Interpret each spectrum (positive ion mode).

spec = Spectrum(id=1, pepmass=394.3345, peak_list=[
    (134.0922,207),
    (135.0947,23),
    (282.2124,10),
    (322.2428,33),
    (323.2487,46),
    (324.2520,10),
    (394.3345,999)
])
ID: Formula candidates: C24H44NO3+, score 0.11. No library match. It comes off at 848 s.

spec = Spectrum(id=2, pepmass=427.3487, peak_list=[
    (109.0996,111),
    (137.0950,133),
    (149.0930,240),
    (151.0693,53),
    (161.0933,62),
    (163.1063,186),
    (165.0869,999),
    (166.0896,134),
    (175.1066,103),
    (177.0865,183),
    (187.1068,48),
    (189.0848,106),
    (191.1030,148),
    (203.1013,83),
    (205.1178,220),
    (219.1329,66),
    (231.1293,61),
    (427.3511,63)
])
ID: Small ions: 163.1063 C6H15N2O3+. Formula candidates: C24H47N2O4+, score 0.12. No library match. It comes off at 730 s.

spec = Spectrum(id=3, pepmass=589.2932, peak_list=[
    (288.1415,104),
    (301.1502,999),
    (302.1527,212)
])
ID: Tentatively CCC1=C(C)C(=O)NC1=Cc1[nH]c(Cc2[nH]c(CC3=NC(=O)C(C)=C3CC)c(CCC(=O)O)c2C)c(C)c1CCC(=O)O or a related isomer (C33H40N4O6, [M+H]+). It comes off at 801 s.
Candidates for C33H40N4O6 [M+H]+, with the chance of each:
  0.25 CCC1=C(C)C(=Cc2[nH]c(Cc3[nH]c(C=C4NC(=O)C(CC)=C4C)c(C)c3CCC(=O)O)c(CCC(=O)O)c2C)NC1=O
  0.20 CCC1=C(C)C(=Cc2[nH]c(Cc3[nH]c(C=C4NC(=O)C(C)=C4CC)c(C)c3CCC(=O)O)c(CCC(=O)O)c2C)NC1=O
  0.06 CCC1=C(C)C(=O)N=C1Cc1[nH]c(Cc2[nH]c(CC3=NC(=O)C(C)=C3CC)c(C)c2CCC(=O)O)c(CCC(=O)O)c1C
  0.04 CCC1=C(C)C(=O)NC1=Cc1[nH]c(Cc2[nH]c(CC3=NC(=O)C(C)=C3CC)c(CCC(=O)O)c2C)c(C)c1CCC(=O)O
  0.45 other
Assigned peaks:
  301.1502 C12H21N4O5+

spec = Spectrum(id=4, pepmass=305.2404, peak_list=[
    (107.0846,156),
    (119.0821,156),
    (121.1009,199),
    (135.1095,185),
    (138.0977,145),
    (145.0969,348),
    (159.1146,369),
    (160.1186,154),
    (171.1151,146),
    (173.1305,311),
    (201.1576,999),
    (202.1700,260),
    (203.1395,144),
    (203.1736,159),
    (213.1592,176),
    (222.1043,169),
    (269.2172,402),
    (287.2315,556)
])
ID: Losses from the precursor: H2O to 287.2315, 2 H2O to 269.2172. No formula scored well. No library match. It comes off at 637 s.

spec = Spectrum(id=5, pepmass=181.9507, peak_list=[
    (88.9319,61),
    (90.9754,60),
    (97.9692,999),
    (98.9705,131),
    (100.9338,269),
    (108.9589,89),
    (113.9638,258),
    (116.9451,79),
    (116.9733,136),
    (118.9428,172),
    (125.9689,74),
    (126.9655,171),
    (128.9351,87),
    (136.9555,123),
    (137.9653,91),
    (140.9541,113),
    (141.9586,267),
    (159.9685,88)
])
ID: Likely inorganic or metal-containing ion. It comes off at 995 s.

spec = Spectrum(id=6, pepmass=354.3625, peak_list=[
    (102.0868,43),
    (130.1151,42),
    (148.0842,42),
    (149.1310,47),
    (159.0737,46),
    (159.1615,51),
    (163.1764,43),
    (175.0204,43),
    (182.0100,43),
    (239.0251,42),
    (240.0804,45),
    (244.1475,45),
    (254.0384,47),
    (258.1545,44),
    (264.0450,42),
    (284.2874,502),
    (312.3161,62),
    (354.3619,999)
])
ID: Losses from the precursor: C3H6 to 312.3161. Small ions: 159.1615 C7H19N4+. No formula scored well. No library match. It comes off at 830 s.

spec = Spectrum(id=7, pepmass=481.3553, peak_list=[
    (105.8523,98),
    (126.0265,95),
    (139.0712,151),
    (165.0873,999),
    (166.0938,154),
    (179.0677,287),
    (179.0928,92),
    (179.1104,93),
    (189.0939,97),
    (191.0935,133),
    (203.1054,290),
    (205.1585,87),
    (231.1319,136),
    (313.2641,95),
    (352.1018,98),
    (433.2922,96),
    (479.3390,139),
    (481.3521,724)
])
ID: No formula scored well. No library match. It comes off at 678 s.

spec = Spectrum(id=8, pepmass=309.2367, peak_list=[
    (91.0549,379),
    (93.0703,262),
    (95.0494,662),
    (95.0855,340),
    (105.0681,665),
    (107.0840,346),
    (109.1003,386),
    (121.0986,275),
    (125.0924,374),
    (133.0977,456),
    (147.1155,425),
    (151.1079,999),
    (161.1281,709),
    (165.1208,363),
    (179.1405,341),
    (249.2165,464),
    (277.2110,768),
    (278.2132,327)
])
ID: Losses from the precursor: CH4O to 277.2110, C2H4O2 to 249.2165. Formula candidates: C14H33N2O5+, score 0.12. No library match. It comes off at 685 s.

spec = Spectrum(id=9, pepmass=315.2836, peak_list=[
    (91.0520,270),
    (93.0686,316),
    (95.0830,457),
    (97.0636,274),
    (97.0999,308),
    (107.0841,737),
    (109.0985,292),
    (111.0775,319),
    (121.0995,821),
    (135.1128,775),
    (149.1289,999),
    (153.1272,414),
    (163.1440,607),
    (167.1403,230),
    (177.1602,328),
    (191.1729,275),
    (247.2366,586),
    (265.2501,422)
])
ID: Small ions: 97.0999 C7H13+. No formula scored well. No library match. It comes off at 721 s.

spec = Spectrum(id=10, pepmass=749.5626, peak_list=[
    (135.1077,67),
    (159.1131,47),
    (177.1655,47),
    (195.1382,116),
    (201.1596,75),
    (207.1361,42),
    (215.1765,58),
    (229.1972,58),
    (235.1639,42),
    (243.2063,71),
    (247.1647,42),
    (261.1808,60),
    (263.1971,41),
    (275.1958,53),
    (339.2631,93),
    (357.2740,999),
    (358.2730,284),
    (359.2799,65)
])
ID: Tentative composition C48H77O6+. A better scan would help confirm this. Much of the strong signal is not assigned to this ion. It comes off at 766 s.

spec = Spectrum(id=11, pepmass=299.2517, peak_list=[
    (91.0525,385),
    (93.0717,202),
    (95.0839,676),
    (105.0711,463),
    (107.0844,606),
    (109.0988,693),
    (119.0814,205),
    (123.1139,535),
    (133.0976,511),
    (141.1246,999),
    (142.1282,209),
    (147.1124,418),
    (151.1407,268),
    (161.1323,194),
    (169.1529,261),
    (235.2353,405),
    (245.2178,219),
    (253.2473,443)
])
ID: Losses from the precursor: CH2O2 to 253.2473, 3 H2O to 245.2178, CH2O2 + H2O to 235.2353. Small ions: 93.0717 C7H9+. No formula scored well. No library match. It comes off at 642 s.

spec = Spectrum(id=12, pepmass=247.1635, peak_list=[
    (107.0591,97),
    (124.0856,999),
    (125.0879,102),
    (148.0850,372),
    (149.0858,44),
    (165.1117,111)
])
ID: Tentative composition C12H19N6+. A better scan would help confirm this. It comes off at 972 s.
Assigned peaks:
  165.1117 C8H13N4+ (C4H6N2 lost)
  124.0856 C6H10N3+
  107.0591 C6H7N2+

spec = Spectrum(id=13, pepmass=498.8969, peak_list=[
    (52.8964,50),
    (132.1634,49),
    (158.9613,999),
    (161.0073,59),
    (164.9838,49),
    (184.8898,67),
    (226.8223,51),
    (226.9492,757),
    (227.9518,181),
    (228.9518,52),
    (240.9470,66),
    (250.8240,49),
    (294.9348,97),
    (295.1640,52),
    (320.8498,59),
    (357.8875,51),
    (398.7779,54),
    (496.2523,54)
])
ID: Likely inorganic or metal-containing ion. A better scan would help confirm this. It comes off at 973 s.

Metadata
Species: Homo sapiens
MS platform: maXis
Study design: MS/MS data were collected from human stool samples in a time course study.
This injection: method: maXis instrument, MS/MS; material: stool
Study: Human Stool Study from Human Stool
Repository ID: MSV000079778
